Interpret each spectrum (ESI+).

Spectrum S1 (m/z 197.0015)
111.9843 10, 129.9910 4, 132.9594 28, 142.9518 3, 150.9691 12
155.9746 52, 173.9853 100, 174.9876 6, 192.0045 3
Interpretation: Reads as inorganic or metal-containing ion. Eluted at 0.7 min.

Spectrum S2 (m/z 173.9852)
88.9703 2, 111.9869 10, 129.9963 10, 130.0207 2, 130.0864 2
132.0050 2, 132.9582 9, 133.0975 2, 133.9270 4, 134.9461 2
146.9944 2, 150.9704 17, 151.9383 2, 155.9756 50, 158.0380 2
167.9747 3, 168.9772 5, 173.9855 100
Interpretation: Reads as inorganic or metal-containing ion. Eluted at 0.7 min.

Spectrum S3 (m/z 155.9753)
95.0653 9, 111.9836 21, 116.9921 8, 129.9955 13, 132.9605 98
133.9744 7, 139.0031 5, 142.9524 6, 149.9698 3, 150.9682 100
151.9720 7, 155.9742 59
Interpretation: Reads as inorganic or metal-containing ion. Eluted at 0.7 min.

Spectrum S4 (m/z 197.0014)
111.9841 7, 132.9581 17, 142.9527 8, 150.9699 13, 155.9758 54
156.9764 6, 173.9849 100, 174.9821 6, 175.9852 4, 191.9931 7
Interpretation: Reads as inorganic or metal-containing ion. Eluted at 0.7 min.

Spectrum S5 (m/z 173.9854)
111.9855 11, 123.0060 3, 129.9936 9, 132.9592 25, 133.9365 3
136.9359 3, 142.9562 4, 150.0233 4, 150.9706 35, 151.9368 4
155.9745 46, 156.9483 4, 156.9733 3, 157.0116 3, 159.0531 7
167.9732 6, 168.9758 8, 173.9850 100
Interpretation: Reads as inorganic or metal-containing ion. Eluted at 0.8 min.

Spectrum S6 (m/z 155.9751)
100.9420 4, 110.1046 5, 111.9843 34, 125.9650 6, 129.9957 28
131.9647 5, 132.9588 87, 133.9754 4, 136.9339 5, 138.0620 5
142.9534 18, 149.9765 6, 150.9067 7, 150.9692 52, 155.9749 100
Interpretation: Reads as inorganic or metal-containing ion. Eluted at 0.8 min.

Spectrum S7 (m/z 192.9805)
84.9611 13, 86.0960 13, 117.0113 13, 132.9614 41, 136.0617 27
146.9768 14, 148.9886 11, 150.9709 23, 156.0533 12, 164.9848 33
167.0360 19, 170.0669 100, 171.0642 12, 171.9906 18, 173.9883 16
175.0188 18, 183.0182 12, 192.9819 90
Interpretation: Precursor loses CO to 164.9848, CO2 to 148.9886. No formula scored well. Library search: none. Eluted at 0.8 min.

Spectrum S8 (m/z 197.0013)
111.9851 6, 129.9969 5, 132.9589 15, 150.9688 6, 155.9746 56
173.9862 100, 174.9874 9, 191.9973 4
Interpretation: Reads as inorganic or metal-containing ion. Eluted at 0.8 min.

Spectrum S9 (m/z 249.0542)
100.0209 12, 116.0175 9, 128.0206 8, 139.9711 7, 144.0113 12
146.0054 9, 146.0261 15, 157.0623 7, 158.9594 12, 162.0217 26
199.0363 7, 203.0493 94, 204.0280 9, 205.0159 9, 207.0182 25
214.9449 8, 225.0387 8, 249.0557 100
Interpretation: Ion C8H13N2O5S+, likely [M+H]+ of C8H12N2O5S; structure open. A better scan would help confirm this. Eluted at 0.8 min.
Fragment ions: 249.0557 = C8H13N2O5S+ (precursor); 205.0159 = C7H9O5S+ (CH4N2 lost); 203.0493 = C7H11N2O3S+ (CH2O2 lost); 199.0363 = C4H11N2O5S+ (C4H2 lost); 162.0217 = C5H8NO3S+ (C3H5NO2 lost); 146.0261 = C5H8NO2S+; 144.0113 = C5H6NO2S+; 116.0175 = C4H6NOS+; 100.0209 = C4H6NS+

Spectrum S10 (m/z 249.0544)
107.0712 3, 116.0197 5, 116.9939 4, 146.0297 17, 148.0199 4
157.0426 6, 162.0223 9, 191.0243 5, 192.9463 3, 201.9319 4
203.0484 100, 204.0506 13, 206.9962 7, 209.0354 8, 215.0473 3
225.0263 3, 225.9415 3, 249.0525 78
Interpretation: Ion C8H13N2O5S+, likely [M+H]+ of C8H12N2O5S; structure open. Likely class: Carboxylic acids and derivatives. A better scan would help confirm this. Eluted at 0.8 min.
Candidates for C8H12N2O5S [M+H]+, with the chance of each: O=C(O)CNC(=O)C1CSCC(C(=O)O)N1 (in silico) (10%); other (90%)
Fragment ions: 249.0525 = C8H13N2O5S+ (precursor); 203.0484 = C7H11N2O3S+ (CH2O2 lost); 162.0223 = C5H8NO3S+ (C3H5NO2 lost); 157.0426 = C6H9N2OS+ (C2H4O4 lost)

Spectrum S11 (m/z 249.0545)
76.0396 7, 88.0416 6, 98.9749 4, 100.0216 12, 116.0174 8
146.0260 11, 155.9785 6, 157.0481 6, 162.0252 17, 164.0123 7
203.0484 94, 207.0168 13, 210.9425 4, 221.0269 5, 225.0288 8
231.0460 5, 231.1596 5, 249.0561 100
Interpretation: Precursor loses CH2O2 to 203.0484. Tentative formulas, best first: C8H13N2O5S+, score 0.69. If right, neutral C8H12N2O5S, [M+H]+. Assuming C8H13N2O5S+: peaks explained: 203.0484 C7H11N2O3S+, 157.0481 C7H9O4+, 146.0260 C5H8NO2S+, 116.0174 C4H6NOS+, 100.0216 C4H6NS+, 98.9749 H3O4S+, 76.0396 C2H6NO2+. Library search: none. Eluted at 0.8 min.

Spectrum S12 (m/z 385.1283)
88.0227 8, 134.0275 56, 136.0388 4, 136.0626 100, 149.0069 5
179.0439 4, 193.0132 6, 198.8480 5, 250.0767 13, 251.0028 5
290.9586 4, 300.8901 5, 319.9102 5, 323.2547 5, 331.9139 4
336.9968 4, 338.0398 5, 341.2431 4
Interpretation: [M+H]+ of C14H20N6O5S, probably S-adenosylhomocysteine, Nc1ncnc2c1ncn2C1OC(CSCCC(N)C(=O)O)C(O)C1O. Eluted at 0.8 min.
Candidates for C14H20N6O5S [M+H]+, with the chance of each: S-adenosylhomocysteine, Nc1ncnc2c1ncn2C1OC(CSCCC(N)C(=O)O)C(O)C1O (87%); other (13%)
Fragment ions: 179.0439 = C8H7N2O3+; 134.0275 = C4H8NO2S+; 88.0227 = C3H6NS+

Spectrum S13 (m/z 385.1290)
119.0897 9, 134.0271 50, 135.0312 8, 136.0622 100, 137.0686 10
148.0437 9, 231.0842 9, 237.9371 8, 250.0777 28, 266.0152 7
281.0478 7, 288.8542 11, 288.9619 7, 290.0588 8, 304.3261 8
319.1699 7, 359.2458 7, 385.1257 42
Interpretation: [M+H]+ of C14H20N6O5S; best candidate, uncertain: S-adenosylhomocysteine, Nc1ncnc2c1ncn2C1OC(CSCCC(N)C(=O)O)C(O)C1O. Eluted at 0.8 min.
Candidates for C14H20N6O5S [M+H]+, with the chance of each: S-adenosylhomocysteine, Nc1ncnc2c1ncn2C1OC(CSCCC(N)C(=O)O)C(O)C1O (58%); Nc1ncnc2c1ncn2C1OC(C(S)CCC(N)C(=O)O)C(O)C1O (4%); other (38%)
Fragment ions: 385.1257 = C14H21N6O5S+ (precursor); 290.0588 = C13H12N3O3S+ (CH9N3O2 lost); 148.0437 = C5H10NO2S+; 136.0622 = C5H6N5+; 134.0271 = C4H8NO2S+; 119.0897 = C6H15S+

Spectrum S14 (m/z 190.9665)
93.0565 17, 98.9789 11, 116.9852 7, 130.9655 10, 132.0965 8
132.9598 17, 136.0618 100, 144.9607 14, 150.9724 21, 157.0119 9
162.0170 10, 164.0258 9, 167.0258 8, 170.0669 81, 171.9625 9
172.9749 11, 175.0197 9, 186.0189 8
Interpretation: Tentative composition C7H5Cl2O2+. Much of the strong signal is not assigned to this ion. Eluted at 0.9 min.

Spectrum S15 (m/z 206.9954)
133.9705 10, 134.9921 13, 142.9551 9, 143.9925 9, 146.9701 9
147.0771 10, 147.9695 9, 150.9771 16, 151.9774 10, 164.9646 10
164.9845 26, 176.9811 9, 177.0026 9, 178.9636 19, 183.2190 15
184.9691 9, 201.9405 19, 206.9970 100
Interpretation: Precursor loses C2H4 to 178.9636, C2H2O to 164.9845. No formula scored well. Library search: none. Eluted at 1.0 min.

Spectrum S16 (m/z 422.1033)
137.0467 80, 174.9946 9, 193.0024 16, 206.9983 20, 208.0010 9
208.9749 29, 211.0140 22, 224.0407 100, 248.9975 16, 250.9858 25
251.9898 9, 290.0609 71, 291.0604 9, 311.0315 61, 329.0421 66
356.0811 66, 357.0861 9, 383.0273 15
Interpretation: Precursor loses C5H8O4 to 290.0609. Tentative formulas, best first: C18H20N3O7S+, score 0.20. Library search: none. Eluted at 1.0 min.

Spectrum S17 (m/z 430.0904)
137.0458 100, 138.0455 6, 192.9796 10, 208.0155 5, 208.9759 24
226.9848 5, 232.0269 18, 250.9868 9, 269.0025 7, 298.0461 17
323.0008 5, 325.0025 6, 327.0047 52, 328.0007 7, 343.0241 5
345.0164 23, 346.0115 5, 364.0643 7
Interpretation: Precursor loses C5H8O4 to 298.0461. Tentative formulas, best first: C16H20N3O9S+, score 0.10. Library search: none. Eluted at 1.0 min.

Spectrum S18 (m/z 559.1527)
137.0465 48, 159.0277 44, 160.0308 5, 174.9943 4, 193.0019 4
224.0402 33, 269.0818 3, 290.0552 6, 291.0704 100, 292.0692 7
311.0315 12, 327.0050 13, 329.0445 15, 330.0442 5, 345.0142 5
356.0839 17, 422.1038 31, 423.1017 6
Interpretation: The ion is C20H24N8NaO10+. A better scan would help confirm this. Eluted at 1.1 min.

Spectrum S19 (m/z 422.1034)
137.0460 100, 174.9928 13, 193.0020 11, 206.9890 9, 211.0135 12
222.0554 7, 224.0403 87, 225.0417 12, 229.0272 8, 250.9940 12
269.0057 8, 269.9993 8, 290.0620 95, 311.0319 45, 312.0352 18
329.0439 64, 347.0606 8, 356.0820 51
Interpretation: Precursor loses C5H8O4 to 290.0620. Tentative formulas, best first: C18H20N3O7S+, score 0.26. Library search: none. Eluted at 1.1 min.

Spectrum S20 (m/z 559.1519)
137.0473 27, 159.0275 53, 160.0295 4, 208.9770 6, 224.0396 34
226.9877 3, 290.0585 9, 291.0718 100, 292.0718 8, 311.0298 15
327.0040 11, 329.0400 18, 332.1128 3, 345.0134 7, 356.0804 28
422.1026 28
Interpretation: The ion is C20H24N8NaO10+. A better scan would help confirm this. Eluted at 1.1 min.

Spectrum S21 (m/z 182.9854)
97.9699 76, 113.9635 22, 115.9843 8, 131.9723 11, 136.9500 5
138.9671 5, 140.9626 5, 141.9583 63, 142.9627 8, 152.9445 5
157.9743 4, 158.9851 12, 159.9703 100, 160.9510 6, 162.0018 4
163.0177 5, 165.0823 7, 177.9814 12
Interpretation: Reads as inorganic or metal-containing ion. Eluted at 1.2 min.

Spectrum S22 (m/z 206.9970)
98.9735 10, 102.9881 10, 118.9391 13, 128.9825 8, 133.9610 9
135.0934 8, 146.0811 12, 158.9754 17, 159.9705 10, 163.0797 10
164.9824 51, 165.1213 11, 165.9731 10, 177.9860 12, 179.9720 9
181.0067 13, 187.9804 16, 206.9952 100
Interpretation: No formula scored well. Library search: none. Eluted at 1.2 min.

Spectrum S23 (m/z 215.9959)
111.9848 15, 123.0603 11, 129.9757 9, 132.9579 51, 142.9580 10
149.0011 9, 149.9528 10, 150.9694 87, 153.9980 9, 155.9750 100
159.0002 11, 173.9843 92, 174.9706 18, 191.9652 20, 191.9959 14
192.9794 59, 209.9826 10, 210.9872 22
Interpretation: Reads as inorganic or metal-containing ion. Eluted at 1.2 min.

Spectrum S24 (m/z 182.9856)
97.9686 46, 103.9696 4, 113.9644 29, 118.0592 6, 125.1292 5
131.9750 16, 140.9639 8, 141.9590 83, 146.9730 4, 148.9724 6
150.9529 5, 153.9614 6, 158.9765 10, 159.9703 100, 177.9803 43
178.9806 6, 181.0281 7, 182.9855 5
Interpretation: Reads as inorganic or metal-containing ion. Eluted at 1.2 min.

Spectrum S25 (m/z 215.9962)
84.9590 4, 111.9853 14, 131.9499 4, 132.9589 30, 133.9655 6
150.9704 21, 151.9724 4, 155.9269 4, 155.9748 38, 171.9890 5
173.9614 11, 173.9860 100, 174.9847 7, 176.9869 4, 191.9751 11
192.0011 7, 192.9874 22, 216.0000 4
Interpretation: Reads as inorganic or metal-containing ion. Eluted at 1.2 min.

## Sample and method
Species: Mus musculus
Instrument: maXis
Run details: health: autism spectrum disorder model
Project: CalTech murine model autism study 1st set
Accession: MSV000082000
